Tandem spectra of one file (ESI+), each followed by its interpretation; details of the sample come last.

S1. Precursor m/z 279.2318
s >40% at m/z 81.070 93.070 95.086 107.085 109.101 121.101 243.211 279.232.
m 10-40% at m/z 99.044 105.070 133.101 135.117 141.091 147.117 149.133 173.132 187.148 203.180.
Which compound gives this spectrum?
Composition C18H31O2+; not identified further. A better scan would help confirm this. (p = 0.98). It comes off at 5.5 min.
Peak assignments: m/z 81.070 C6H9+; m/z 93.070 C7H9+; m/z 95.086 C7H11+; m/z 99.044 C5H7O2+; m/z 105.070 C8H9+; m/z 107.085 C8H11+; m/z 109.101 C8H13+; m/z 121.101 C9H13+; m/z 133.101 C10H13+; m/z 135.117 C10H15+; m/z 141.091 C8H13O2+; m/z 147.117 C11H15+; m/z 149.133 C11H17+; m/z 203.180 C15H23+ (loss of C3H8O2); m/z 243.211 C18H27+ (loss of 2 H2O); m/z 279.232 precursor

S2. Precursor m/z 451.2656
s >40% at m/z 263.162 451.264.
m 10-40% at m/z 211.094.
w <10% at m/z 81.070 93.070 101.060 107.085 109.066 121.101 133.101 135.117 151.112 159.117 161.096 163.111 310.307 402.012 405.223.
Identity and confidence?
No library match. Formula candidates: C23H40NaO7+ (score 0.11, explains 85%). It comes off at 5.3 min.

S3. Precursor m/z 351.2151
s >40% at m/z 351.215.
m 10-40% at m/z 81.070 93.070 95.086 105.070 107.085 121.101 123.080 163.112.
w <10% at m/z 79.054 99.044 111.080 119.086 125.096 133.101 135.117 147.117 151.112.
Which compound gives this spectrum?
Tentative composition C18H32NaO5+. (p = 0.58). It comes off at 5.0 min.
Peak assignments: m/z 79.054 C6H7+; m/z 81.070 C6H9+; m/z 93.070 C7H9+; m/z 95.086 C7H11+; m/z 99.044 C5H7O2+; m/z 105.070 C8H9+; m/z 107.085 C8H11+; m/z 111.080 C7H11O+; m/z 119.086 C9H11+; m/z 121.101 C9H13+; m/z 123.080 C8H11O+; m/z 125.096 C8H13O+; m/z 133.101 C10H13+; m/z 135.117 C10H15+; m/z 147.117 C11H15+; m/z 151.112 C10H15O+; m/z 163.112 C11H15O+; m/z 351.215 precursor

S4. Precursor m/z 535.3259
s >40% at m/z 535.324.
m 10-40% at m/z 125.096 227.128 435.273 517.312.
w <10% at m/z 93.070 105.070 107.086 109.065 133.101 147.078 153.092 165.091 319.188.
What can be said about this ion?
Tentative composition C30H47O8+. A better scan would help confirm this. (p = 0.83). It comes off at 5.0 min.
Ranked candidates for C30H46O8 [M+H]+: 0.10 Cucurbitacin H, CC1(C)C(=O)C(O)CC2C1=CCC1C2(C)C(=O)CC2(C)C(C(C)(O)C(=O)CC(O)C(C)(C)O)C(O)CC12C; 0.08 CC(C)(O)C(O)CC(=O)C(C)(O)C1C(O)CC2(C)C3CC=C4C(CC(=O)C(O)C4(C)C)C3(C)C(=O)CC12C; 0.82 none of these
Peak assignments: m/z 93.070 C7H9+; m/z 105.070 C8H9+; m/z 107.086 C8H11+; m/z 109.065 C7H9O+; m/z 125.096 C8H13O+; m/z 133.101 C10H13+; m/z 153.092 C9H13O2+; m/z 165.091 C10H13O2+; m/z 227.128 C12H19O4+; m/z 435.273 C25H39O6+; m/z 535.324 precursor

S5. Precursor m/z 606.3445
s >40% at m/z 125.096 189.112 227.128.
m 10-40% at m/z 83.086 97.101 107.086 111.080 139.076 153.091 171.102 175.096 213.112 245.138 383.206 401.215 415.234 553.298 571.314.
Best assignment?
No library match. Formula: undetermined. Low-mass fragments fit 171.102 C9H15O3+, 139.076 C8H11O2+, 125.096 C8H13O+, 111.080 C7H11O+, 107.086 C8H11+, 97.101 C7H13+, 83.086 C6H11+. It comes off at 5.1 min.

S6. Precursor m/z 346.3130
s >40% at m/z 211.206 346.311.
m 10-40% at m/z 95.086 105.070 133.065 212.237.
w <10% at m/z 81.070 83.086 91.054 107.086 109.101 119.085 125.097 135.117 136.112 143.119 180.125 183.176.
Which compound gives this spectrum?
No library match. Formula candidates: C20H44NOS+ (score 0.10, explains 87%). Low-mass fragments fit 136.112 C9H14N+, 119.085 C9H11+, 109.101 C8H13+, 105.070 C8H9+, 95.086 C7H11+, 91.054 C7H7+, 81.070 C6H9+. It comes off at 5.7 min.

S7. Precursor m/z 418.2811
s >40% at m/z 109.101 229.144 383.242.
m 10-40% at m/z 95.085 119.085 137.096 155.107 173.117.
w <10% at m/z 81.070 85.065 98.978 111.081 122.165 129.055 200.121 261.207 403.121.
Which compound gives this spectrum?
Tentative composition C21H40NO7+. (p = 0.56). It comes off at 5.1 min.
Peak assignments: m/z 81.070 C6H9+; m/z 95.085 C7H11+; m/z 109.101 C8H13+; m/z 111.081 C7H11O+; m/z 119.085 C9H11+; m/z 129.055 C6H9O3+; m/z 137.096 C9H13O+; m/z 155.107 C9H15O2+; m/z 173.117 C9H17O3+; m/z 229.144 C12H21O4+; m/z 261.207 C14H29O4+; m/z 383.242 C21H35O6+ (loss of H2O + NH3)

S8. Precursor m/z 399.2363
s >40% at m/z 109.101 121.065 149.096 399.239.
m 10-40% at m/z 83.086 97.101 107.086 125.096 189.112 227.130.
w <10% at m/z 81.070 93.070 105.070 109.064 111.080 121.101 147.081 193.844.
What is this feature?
Tentative composition C21H35O7+. Possibly formed in the source. (p = 0.68). It comes off at 5.6 min.
Peak assignments: m/z 81.070 C6H9+; m/z 83.086 C6H11+; m/z 93.070 C7H9+; m/z 97.101 C7H13+; m/z 105.070 C8H9+; m/z 107.086 C8H11+; m/z 109.064 C7H9O+; m/z 109.101 C8H13+; m/z 111.080 C7H11O+; m/z 121.065 C8H9O+; m/z 121.101 C9H13+; m/z 125.096 C8H13O+; m/z 147.081 C10H11O+; m/z 149.096 C10H13O+; m/z 189.112 C9H17O4+; m/z 399.239 precursor

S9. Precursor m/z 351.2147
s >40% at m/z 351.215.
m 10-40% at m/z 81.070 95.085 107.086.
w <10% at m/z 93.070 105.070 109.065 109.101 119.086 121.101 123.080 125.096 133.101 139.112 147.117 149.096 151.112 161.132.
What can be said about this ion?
Tentative composition C18H32NaO5+. (p = 0.58). It comes off at 4.9 min.
Peak assignments: m/z 81.070 C6H9+; m/z 93.070 C7H9+; m/z 95.085 C7H11+; m/z 105.070 C8H9+; m/z 107.086 C8H11+; m/z 109.065 C7H9O+; m/z 109.101 C8H13+; m/z 119.086 C9H11+; m/z 121.101 C9H13+; m/z 123.080 C8H11O+; m/z 125.096 C8H13O+; m/z 133.101 C10H13+; m/z 139.112 C9H15O+; m/z 147.117 C11H15+; m/z 149.096 C10H13O+; m/z 151.112 C10H15O+; m/z 161.132 C12H17+; m/z 351.215 precursor

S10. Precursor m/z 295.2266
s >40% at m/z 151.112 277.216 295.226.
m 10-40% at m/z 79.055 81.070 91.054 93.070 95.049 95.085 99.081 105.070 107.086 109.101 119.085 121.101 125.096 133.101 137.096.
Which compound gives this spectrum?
Likely formula C18H30O3 ([M+H]+, ion C18H31O3+). Class: Fatty Acyls. (p = 0.95). It comes off at 5.6 min.
Peak assignments: m/z 79.055 C6H7+; m/z 81.070 C6H9+; m/z 91.054 C7H7+; m/z 93.070 C7H9+; m/z 95.049 C6H7O+; m/z 95.085 C7H11+; m/z 99.081 C6H11O+; m/z 105.070 C8H9+; m/z 107.086 C8H11+; m/z 109.101 C8H13+; m/z 119.085 C9H11+; m/z 121.101 C9H13+; m/z 125.096 C8H13O+; m/z 133.101 C10H13+; m/z 137.096 C9H13O+; m/z 151.112 C10H15O+; m/z 277.216 C18H29O2+ (loss of H2O); m/z 295.226 precursor

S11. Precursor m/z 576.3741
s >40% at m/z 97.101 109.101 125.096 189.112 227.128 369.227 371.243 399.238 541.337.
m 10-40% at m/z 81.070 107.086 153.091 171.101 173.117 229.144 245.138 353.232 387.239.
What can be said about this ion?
Tentative composition C29H54NO10+. It comes off at 5.5 min.
Peak assignments: m/z 81.070 C6H9+; m/z 97.101 C7H13+; m/z 107.086 C8H11+; m/z 109.101 C8H13+; m/z 125.096 C8H13O+; m/z 153.091 C9H13O2+; m/z 171.101 C9H15O3+; m/z 173.117 C9H17O3+; m/z 189.112 C9H17O4+; m/z 227.128 C12H19O4+; m/z 229.144 C12H21O4+; m/z 245.138 C12H21O5+; m/z 353.232 C20H33O5+; m/z 369.227 C20H33O6+; m/z 371.243 C20H35O6+; m/z 387.239 C20H35O7+; m/z 399.238 C21H35O7+; m/z 541.337 C29H49O9+ (loss of H2O + NH3)

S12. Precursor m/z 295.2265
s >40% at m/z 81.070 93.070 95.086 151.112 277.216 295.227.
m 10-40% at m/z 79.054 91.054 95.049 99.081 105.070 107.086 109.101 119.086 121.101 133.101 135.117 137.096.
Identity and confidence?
Likely formula C18H30O3 ([M+H]+, ion C18H31O3+). (p = 0.94). It comes off at 5.2 min.
Peak assignments: m/z 79.054 C6H7+; m/z 81.070 C6H9+; m/z 91.054 C7H7+; m/z 93.070 C7H9+; m/z 95.049 C6H7O+; m/z 95.086 C7H11+; m/z 99.081 C6H11O+; m/z 105.070 C8H9+; m/z 107.086 C8H11+; m/z 109.101 C8H13+; m/z 119.086 C9H11+; m/z 121.101 C9H13+; m/z 133.101 C10H13+; m/z 135.117 C10H15+; m/z 137.096 C9H13O+; m/z 151.112 C10H15O+; m/z 277.216 C18H29O2+ (loss of H2O); m/z 295.227 precursor

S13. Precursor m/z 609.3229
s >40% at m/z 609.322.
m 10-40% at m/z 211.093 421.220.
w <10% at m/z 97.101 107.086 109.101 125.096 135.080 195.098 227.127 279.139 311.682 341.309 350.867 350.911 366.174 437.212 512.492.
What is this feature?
Likely formula C30H50O11 ([M+Na]+, ion C30H50NaO11+). This ion alone may not settle the call. (p = 0.71). It comes off at 5.6 min.
Peak assignments: m/z 97.101 C7H13+; m/z 107.086 C8H11+; m/z 109.101 C8H13+; m/z 125.096 C8H13O+; m/z 135.080 C9H11O+; m/z 195.098 C9H16NaO3+; m/z 227.127 C12H19O4+; m/z 279.139 C19H19O2+; m/z 421.220 C21H34NaO7+; m/z 609.322 precursor

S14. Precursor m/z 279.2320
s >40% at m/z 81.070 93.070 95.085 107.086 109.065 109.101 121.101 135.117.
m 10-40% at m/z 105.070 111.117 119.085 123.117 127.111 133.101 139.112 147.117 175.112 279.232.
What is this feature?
Composition C18H31O2+; not identified further. A better scan would help confirm this. (p = 0.98). It comes off at 5.0 min.
Peak assignments: m/z 81.070 C6H9+; m/z 93.070 C7H9+; m/z 95.085 C7H11+; m/z 105.070 C8H9+; m/z 107.086 C8H11+; m/z 109.065 C7H9O+; m/z 109.101 C8H13+; m/z 111.117 C8H15+; m/z 119.085 C9H11+; m/z 121.101 C9H13+; m/z 123.117 C9H15+; m/z 127.111 C8H15O+; m/z 133.101 C10H13+; m/z 135.117 C10H15+; m/z 139.112 C9H15O+; m/z 147.117 C11H15+; m/z 279.232 precursor

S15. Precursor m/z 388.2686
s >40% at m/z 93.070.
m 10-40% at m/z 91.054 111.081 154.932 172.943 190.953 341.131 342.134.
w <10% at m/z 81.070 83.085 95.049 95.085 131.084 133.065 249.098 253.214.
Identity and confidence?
Likely formula C20H34O6 ([M+NH4]+, ion C20H38NO6+). (p = 0.71). It comes off at 5.3 min.
Peak assignments: m/z 81.070 C6H9+; m/z 83.085 C6H11+; m/z 91.054 C7H7+; m/z 93.070 C7H9+; m/z 95.049 C6H7O+; m/z 95.085 C7H11+; m/z 111.081 C7H11O+; m/z 133.065 C9H9O+

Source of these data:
Organism listed for the study: Homo sapiens
MS platform: Q Exactive
Setting: house
Material: surface swab
Extract: ethanol
Dataset: Homechem LCMS data
Keywords: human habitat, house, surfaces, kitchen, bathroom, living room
